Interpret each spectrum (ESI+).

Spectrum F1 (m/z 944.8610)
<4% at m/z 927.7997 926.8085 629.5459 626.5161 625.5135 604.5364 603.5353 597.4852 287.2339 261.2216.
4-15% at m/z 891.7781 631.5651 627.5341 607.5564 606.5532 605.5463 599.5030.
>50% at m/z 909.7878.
Ion formula C60H114NO6+; adduct and structure open. Some main peaks are unassigned, so the spectrum may be mixed. RT 9.7 min.

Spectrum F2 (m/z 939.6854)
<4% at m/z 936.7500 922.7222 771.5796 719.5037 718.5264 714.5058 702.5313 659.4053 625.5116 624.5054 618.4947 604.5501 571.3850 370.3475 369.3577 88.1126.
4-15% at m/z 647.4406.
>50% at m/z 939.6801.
Tentative composition C59H96KO6+. RT 10.0 min.
Annotated peaks: m/z 939.6801 C59H96KO6+ precursor; m/z 719.5037 C44H72KO5+; m/z 718.5264 C45H75KO4+•; m/z 702.5313 C45H75KO3+•; m/z 659.4053 C40H60KO5+; m/z 647.4406 C40H64KO4+; m/z 625.5116 C43H70K+

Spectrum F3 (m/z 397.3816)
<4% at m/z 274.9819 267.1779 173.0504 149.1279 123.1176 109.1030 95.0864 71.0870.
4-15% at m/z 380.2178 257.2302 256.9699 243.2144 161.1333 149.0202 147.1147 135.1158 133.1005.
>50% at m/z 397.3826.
Tentative composition C29H49+. RT 6.7 min.

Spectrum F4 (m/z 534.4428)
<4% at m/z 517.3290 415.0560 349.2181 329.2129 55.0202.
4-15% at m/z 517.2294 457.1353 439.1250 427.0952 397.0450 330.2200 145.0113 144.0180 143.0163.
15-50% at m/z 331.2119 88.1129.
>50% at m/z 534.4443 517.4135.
Small ions: 88.1129 C5H14N+. Candidate ion formulas, none certain: C35H56N3O+ (score 0.20, explains 26%). RT 13.9 min.

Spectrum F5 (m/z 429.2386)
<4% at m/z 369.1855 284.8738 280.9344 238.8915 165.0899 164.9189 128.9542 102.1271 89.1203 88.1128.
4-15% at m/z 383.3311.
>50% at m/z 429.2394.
Small ions: 102.1271 C6H16N+, 88.1128 C5H14N+. RT 17.8 min.

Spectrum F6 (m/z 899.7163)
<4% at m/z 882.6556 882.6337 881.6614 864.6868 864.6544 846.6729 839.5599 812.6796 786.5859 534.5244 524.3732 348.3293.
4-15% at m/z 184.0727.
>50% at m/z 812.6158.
Tentative composition C51H100N2O8P+. RT 7.2 min.
Annotated peaks: m/z 812.6158 C46H87NO8P+; m/z 184.0727 C5H15NO4P+

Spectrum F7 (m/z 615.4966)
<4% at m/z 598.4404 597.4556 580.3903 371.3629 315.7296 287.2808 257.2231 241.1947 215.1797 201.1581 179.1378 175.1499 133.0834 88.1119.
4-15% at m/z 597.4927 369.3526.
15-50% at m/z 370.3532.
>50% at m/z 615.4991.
Tentative composition C39H67O5+. RT 5.6 min.

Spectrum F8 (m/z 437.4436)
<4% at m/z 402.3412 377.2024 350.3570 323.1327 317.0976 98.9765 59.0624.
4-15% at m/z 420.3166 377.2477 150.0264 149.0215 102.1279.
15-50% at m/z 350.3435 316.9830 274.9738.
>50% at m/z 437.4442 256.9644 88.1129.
Small ions: 102.1279 C6H16N+, 88.1129 C5H14N+. RT 15.2 min.

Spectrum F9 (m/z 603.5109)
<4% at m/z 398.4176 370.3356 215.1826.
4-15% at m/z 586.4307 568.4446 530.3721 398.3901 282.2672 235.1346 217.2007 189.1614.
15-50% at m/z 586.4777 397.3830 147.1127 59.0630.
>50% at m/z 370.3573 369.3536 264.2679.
Small ions: 147.1127 C6H15N2O2+. Candidate ion formulas, none certain: C37H67N2O4+ (score 0.10, explains 59%). RT 7.1 min.

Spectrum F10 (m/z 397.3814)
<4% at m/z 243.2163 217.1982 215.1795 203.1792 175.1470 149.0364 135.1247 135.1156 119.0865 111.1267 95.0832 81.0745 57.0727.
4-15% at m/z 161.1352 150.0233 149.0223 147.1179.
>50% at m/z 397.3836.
Tentative composition C29H49+. RT 7.4 min.

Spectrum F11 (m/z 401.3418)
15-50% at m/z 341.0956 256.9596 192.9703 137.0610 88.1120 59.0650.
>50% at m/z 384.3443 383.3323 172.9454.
Losses from the precursor: H2O to 383.3323. Small ions: 88.1120 C5H14N+. RT 5.6 min.

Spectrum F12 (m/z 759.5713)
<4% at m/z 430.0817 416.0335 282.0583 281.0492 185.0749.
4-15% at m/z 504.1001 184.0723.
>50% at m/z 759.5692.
Ion formula C42H81NO8P+; adduct and structure open. The selected precursor is its M+1 isotope peak. (p = 0.91). RT 15.9 min.

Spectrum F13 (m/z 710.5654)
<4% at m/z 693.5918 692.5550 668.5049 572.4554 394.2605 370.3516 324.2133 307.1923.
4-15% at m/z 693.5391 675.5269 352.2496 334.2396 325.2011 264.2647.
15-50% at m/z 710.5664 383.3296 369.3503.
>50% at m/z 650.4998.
Losses from the precursor: NH3 to 693.5391. Candidate ion formulas, none certain: C38H77N3NaO7+ (score 0.11, explains 80%). RT 7.1 min.

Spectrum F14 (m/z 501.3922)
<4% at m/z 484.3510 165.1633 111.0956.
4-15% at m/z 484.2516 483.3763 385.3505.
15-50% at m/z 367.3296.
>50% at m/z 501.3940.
Tentative composition C32H53O4+. This scan alone may not settle the call. RT 5.2 min.

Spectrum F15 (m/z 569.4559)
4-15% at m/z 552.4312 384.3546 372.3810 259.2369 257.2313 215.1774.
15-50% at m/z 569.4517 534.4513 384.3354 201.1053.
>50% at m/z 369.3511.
Tentative composition C37H61O4+. Likely class: Steroids and steroid derivatives. (p = 0.66). RT 6.7 min.
Annotated peaks: m/z 569.4517 C37H61O4+ precursor; m/z 369.3511 C27H45+

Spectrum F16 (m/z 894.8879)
<4% at m/z 877.8505 859.7212 847.6562 649.6495 607.5696 565.5731 565.5438 551.5151 551.4986 523.4823 369.3541 337.3482.
4-15% at m/z 877.8773 859.6957 829.6506 579.5331.
15-50% at m/z 593.5826.
>50% at m/z 621.6160.
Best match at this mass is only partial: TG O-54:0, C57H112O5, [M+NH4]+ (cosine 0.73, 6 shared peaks). RT 11.8 min.

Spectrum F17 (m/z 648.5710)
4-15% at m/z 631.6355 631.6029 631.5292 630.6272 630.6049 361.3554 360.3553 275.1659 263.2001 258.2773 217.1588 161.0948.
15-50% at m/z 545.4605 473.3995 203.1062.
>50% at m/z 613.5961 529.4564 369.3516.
Tentative composition C44H74NO2+. Another ion of the same compound would help confirm this. RT 8.9 min.

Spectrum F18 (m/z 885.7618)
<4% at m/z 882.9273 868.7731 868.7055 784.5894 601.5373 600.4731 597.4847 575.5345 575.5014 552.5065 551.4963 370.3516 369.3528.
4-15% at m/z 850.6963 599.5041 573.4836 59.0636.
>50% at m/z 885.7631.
Tentative composition C55H101N2O6+. Another ion of the same compound would help confirm this. (p = 0.81). RT 10.0 min.
Annotated peaks: m/z 885.7631 C55H101N2O6+ precursor; m/z 601.5373 C36H73O6+; m/z 599.5041 C39H67O4+; m/z 575.5345 C33H71N2O5+; m/z 573.4836 C32H65N2O6+; m/z 551.4963 C37H63N2O+; m/z 369.3528 C27H45+

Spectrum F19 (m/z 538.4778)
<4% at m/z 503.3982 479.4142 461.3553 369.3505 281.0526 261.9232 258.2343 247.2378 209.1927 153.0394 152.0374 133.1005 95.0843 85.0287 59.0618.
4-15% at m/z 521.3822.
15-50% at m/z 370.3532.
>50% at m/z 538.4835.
Small ions: 133.1005 C10H13+, 85.0287 C4H5O2+. RT 5.2 min.

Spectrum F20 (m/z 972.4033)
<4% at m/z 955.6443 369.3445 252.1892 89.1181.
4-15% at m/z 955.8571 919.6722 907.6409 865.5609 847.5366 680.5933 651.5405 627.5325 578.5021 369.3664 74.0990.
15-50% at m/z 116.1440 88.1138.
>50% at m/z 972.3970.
Small ions: 116.1440 C7H18N+. RT 10.4 min.

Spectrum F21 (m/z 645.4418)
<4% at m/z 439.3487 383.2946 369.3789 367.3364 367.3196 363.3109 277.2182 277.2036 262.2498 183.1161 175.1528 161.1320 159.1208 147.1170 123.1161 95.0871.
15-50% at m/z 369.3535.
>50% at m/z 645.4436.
Small ions: 161.1320 C12H17+, 147.1170 C11H15+. RT 8.8 min.

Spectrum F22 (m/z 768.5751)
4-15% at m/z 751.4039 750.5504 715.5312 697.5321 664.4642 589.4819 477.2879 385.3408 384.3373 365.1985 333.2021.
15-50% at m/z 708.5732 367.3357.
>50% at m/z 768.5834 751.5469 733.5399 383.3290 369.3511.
Losses from the precursor: NH3 to 751.5469, H2O + NH3 to 733.5399. RT 5.3 min.

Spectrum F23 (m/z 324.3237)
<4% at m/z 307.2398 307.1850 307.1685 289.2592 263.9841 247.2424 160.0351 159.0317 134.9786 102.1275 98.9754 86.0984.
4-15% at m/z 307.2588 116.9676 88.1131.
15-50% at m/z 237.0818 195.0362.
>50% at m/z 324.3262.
Small ions: 102.1275 C6H16N+, 88.1131 C5H14N+. RT 17.3 min.

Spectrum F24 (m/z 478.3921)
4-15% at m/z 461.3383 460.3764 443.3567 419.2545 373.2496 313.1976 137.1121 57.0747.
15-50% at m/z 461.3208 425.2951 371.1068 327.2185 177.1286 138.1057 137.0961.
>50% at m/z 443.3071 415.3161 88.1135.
Tentative composition C29H52NO4+. This scan alone may not settle the call. RT 3.2 min.

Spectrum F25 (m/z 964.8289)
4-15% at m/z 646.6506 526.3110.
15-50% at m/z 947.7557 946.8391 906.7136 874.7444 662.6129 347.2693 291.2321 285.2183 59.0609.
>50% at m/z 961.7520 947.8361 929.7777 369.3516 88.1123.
Tentative composition C62H110NO6+. RT 10.1 min.

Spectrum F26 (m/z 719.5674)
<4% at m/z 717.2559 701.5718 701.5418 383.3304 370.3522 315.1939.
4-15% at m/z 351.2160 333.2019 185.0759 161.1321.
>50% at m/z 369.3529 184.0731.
Candidate ion formulas, none certain: C39H80N2O7P+ (score 0.32, explains 83%). RT 6.5 min.

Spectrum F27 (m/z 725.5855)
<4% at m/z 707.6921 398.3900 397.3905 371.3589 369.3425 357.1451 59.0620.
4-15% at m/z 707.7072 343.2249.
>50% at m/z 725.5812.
Tentative composition C48H78NaO3+. Another ion of the same compound would help confirm this. RT 9.4 min.

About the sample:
Sample origin: Rattus norvegicus
Study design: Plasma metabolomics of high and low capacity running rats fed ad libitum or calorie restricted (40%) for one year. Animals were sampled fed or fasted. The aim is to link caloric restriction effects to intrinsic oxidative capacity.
Method: reversed phase LC-QTOF
Feeding state: Fast
Genotype: low capacity runner
Treatment: caloric restriction 40%
Material: plasma
Time: 52 weeks of diet
Data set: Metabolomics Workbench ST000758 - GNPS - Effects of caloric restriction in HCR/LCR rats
